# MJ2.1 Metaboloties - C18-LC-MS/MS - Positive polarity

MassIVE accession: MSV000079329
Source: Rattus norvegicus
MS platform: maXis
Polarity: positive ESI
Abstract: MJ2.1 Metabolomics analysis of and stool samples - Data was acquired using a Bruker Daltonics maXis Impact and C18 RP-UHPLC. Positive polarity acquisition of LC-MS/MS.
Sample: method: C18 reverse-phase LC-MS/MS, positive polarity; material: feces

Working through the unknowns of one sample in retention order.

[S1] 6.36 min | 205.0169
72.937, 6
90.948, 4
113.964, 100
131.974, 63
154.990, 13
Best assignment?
Reads as inorganic or metal-containing ion.

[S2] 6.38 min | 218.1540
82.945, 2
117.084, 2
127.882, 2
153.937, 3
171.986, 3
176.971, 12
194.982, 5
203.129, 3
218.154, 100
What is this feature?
Reads as inorganic or metal-containing ion. A better scan would help confirm this.

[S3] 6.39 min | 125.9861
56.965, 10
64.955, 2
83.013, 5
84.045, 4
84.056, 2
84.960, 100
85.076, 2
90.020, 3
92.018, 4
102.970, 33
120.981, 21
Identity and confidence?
Likely calcium adduct ion: CaC3H4NO2+.
